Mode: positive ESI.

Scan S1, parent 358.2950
[171.113]=100  [68.050]=91  [130.065]=89  [146.060]=77  [89.060]=75  [125.107]=70  [72.081]=61  [188.070]=43
[245.156]=36  [183.112]=35  [108.081]=33  [144.080]=32  [133.085]=32  [229.117]=30  [112.039]=29  [70.066]=29
[86.097]=26  [110.071]=25  [84.081]=17  [104.107]=17  [55.055]=16(C4H7+)  [118.065]=16
Assignment: Tentative composition C20H40NO4+. This scan alone may not settle the call. Confidence 0.81. tR 3.7 min.

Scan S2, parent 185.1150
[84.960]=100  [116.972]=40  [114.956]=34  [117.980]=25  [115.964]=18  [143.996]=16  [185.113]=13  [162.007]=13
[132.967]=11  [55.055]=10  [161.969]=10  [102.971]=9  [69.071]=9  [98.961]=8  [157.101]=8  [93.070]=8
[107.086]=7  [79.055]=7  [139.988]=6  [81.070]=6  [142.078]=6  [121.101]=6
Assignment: Reads as inorganic or metal-containing ion. This scan alone may not settle the call. Confidence 0.78. tR 3.7 min.

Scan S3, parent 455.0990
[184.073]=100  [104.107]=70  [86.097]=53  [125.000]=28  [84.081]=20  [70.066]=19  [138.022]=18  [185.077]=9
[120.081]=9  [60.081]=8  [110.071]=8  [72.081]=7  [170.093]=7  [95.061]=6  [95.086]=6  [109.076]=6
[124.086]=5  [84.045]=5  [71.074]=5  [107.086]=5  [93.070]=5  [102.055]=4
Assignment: Low-mass fragments fit 104.107 C5H14NO+, 95.086 C7H11+, 95.061 C5H7N2+, 86.097 C5H12N+, 84.081 C5H10N+, 84.045 C4H6NO+, 72.081 C4H10N+, 70.066 C4H8N+, 60.081 C3H10N+. Formula: undetermined. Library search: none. tR 3.7 min.

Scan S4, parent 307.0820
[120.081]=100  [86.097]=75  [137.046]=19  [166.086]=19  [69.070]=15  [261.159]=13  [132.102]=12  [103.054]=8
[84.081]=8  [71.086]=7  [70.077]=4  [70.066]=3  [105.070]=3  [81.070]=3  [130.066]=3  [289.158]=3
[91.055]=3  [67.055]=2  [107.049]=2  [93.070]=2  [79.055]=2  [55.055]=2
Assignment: Tentative composition C16H11N4O3+. This spectrum alone may not be enough to confirm it. tR 3.7 min.

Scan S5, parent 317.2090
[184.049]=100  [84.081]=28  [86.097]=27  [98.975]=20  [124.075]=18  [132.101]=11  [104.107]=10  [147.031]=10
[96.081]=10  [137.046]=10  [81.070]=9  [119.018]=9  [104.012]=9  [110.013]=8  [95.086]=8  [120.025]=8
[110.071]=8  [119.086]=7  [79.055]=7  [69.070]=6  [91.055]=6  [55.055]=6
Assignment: Low-mass fragments fit 104.107 C5H14NO+, 96.081 C6H10N+, 95.086 C7H11+, 91.055 C7H7+, 86.097 C5H12N+, 84.081 C5H10N+, 81.070 C6H9+, 79.055 C6H7+, 69.070 C5H9+, 55.055 C4H7+. Formula: undetermined. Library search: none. tR 3.7 min.

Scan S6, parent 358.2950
[68.050]=100  [146.060]=95  [171.113]=94  [72.081]=77  [130.065]=77  [245.157]=63  [125.107]=58  [340.156]=53
[244.153]=43(C12H22NO4+)  [108.081]=42  [118.065]=42  [70.065]=41  [84.081]=40  [86.097]=40  [168.080]=39  [67.055]=38(C5H7+)
[340.209]=38  [183.112]=37  [199.152]=37  [91.054]=37(C7H7+)  [312.164]=36  [198.149]=36(C11H20NO2+)
Assignment: Tentative composition C20H40NO4+. This scan alone may not settle the call. Confidence 0.81. tR 3.7 min.

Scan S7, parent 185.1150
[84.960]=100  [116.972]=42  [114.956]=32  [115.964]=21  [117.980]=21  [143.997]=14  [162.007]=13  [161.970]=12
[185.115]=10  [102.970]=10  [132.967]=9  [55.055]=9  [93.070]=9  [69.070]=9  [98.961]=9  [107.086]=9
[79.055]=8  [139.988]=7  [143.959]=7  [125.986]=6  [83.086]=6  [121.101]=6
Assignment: Reads as inorganic or metal-containing ion. This scan alone may not settle the call. Confidence 0.78. tR 3.8 min.

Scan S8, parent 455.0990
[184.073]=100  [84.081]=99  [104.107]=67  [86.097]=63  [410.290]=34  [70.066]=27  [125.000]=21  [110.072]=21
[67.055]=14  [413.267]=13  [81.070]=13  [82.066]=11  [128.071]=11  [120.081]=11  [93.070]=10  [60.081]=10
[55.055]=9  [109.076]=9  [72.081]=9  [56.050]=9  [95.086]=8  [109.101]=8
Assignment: Low-mass fragments fit 120.081 C8H10N+, 104.107 C5H14NO+, 95.086 C7H11+, 93.070 C7H9+, 86.097 C5H12N+, 84.081 C5H10N+, 82.066 C5H8N+, 81.070 C6H9+, 72.081 C4H10N+, 70.066 C4H8N+, 67.055 C5H7+, 60.081 C3H10N+, 56.050 C3H6N+, 55.055 C4H7+. Formula: undetermined. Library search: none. tR 3.8 min.

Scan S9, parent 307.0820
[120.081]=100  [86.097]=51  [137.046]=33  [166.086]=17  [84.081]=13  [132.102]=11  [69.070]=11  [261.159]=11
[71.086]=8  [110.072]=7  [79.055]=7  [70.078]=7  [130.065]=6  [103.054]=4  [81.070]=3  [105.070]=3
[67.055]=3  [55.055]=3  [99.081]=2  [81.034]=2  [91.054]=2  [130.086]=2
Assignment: Tentative composition C16H11N4O3+. This spectrum alone may not be enough to confirm it. tR 3.8 min.

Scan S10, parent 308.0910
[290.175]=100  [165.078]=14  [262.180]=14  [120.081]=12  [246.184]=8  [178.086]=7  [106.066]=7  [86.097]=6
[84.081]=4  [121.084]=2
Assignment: Low-mass fragments fit 106.066 C7H8N+, 86.097 C5H12N+. Formula: undetermined. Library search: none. tR 3.8 min.

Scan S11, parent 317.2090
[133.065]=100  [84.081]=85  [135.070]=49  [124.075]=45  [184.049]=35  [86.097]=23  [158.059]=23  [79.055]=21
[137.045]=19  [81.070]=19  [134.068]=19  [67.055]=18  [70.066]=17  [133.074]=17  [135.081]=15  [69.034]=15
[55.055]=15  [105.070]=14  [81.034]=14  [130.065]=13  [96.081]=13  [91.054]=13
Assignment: Low-mass fragments fit 96.081 C6H10N+, 91.054 C7H7+, 86.097 C5H12N+, 84.081 C5H10N+, 81.070 C6H9+, 79.055 C6H7+, 70.066 C4H8N+, 67.055 C5H7+, 55.055 C4H7+. Formula: undetermined. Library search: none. tR 3.8 min.

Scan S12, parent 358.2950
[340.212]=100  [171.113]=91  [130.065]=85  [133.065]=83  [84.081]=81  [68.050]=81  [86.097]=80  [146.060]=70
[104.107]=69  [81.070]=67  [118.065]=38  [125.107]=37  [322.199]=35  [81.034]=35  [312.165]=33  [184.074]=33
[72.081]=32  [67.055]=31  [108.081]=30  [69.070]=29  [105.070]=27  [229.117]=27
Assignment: Low-mass fragments fit 125.107 C7H13N2+, 108.081 C7H10N+, 104.107 C5H14NO+, 86.097 C5H12N+, 84.081 C5H10N+, 81.070 C6H9+, 72.081 C4H10N+, 69.070 C5H9+, 68.050 C4H6N+, 67.055 C5H7+. Formula: undetermined. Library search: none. tR 3.8 min.

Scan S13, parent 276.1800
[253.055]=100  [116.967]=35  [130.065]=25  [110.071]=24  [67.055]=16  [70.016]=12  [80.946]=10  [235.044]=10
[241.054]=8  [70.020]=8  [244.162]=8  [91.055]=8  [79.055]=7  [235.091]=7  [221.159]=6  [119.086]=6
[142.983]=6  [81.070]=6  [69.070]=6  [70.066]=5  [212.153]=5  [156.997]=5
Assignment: Tentative composition C13H26NO5+. This spectrum alone may not be enough to confirm it. Much of the strong signal is not assigned to this ion. tR 3.8 min.

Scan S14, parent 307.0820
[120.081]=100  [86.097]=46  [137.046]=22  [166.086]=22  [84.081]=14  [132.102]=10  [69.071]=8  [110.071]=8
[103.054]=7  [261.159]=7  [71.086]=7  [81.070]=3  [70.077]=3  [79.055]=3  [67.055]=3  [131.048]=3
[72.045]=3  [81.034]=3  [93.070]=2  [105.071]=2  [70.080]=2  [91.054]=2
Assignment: Low-mass fragments fit 103.054 C8H7+, 86.097 C5H12N+, 84.081 C5H10N+, 71.086 C5H11+, 69.071 C5H9+. Formula: undetermined. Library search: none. tR 3.8 min.

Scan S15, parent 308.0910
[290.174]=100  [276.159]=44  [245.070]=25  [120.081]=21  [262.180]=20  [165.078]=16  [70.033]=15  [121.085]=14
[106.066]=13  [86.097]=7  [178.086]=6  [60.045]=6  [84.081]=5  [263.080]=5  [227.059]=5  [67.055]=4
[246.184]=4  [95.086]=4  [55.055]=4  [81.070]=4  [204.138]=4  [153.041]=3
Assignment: Low-mass fragments fit 120.081 C8H10N+, 106.066 C7H8N+, 86.097 C5H12N+, 84.081 C5H10N+, 60.045 C2H6NO+. Formula: undetermined. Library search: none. tR 3.8 min.

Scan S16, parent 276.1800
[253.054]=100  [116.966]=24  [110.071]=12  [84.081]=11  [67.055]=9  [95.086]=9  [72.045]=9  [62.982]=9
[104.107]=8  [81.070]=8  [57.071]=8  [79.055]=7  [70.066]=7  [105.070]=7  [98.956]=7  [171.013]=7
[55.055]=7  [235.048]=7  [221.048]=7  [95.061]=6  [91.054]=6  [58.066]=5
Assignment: Tentative composition C13H26NO5+. This spectrum alone may not be enough to confirm it. Much of the strong signal is not assigned to this ion. tR 3.8 min.

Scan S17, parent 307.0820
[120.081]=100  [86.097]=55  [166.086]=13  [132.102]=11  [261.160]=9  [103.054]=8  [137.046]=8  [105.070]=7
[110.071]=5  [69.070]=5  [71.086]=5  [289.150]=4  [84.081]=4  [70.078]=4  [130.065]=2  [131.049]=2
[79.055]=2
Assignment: Low-mass fragments fit 105.070 C8H9+, 86.097 C5H12N+. Formula: undetermined. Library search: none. tR 3.8 min.

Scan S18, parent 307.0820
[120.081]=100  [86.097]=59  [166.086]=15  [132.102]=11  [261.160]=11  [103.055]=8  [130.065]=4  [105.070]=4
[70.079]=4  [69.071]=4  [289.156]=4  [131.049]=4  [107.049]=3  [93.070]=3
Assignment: Low-mass fragments fit 103.055 C8H7+, 86.097 C5H12N+. Formula: undetermined. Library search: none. tR 3.8 min.

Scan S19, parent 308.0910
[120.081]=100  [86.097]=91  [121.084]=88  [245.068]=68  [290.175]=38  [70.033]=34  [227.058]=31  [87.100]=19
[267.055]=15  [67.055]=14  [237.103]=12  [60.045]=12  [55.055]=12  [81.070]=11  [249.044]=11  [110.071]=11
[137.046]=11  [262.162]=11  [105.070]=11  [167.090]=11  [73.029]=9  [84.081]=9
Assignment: Low-mass fragments fit 120.081 C8H10N+, 105.070 C8H9+, 86.097 C5H12N+, 84.081 C5H10N+, 81.070 C6H9+, 73.029 C3H5O2+, 67.055 C5H7+, 60.045 C2H6NO+, 55.055 C4H7+. Tentative formulas, best first: C10H18N3O6S+ (77% of fragment height). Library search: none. tR 3.8 min.

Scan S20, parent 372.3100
[86.097]=100(C5H12N+)  [84.081]=77(C5H10N+)  [61.040]=74  [185.128]=74  [81.070]=71(C6H9+)  [146.060]=70  [130.065]=63(C9H8N+)  [68.050]=42(C4H6N+)
[104.107]=39(C5H14NO+)  [139.123]=36  [70.066]=34(C4H8N+)  [79.055]=33(C6H7+)  [67.055]=32(C5H7+)  [84.045]=28(C4H6NO+)  [184.073]=28  [105.070]=23(C8H9+)
[110.071]=22  [69.070]=21(C5H9+)  [91.055]=20(C7H7+)  [309.827]=20  [110.060]=20(C6H8NO+)  [56.050]=19(C3H6N+)
Assignment: Tentative composition C21H42NO4+. This scan alone may not settle the call. Confidence 0.75. tR 3.8 min.

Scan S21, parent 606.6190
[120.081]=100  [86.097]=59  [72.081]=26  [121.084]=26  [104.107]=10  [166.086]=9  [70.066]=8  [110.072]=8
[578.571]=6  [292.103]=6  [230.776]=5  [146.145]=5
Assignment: Tentative formulas, best first: C40H80NO2+ (71% of fragment height). Under C40H80NO2+: main product ions: 120.081 C8H10N+, 104.107 C5H14NO+, 86.097 C5H12N+, 72.081 C4H10N+, 70.066 C4H8N+. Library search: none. tR 3.8 min.

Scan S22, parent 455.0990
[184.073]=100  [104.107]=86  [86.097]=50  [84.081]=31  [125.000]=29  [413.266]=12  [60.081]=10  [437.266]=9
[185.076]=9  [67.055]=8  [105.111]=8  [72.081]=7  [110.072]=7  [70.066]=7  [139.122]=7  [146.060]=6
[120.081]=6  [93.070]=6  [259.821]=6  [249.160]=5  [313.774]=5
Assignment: Low-mass fragments fit 104.107 C5H14NO+, 93.070 C7H9+, 86.097 C5H12N+, 84.081 C5H10N+, 72.081 C4H10N+, 70.066 C4H8N+, 67.055 C5H7+, 60.081 C3H10N+. Formula: undetermined. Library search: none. tR 3.8 min.

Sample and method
Source: Papio
Mass spectrometer: Q Exactive
Preparation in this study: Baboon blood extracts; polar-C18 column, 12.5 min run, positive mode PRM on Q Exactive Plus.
Material: blood
Method: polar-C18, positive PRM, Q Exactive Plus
Project: Massive UTEP BB Pos PRM 04192019
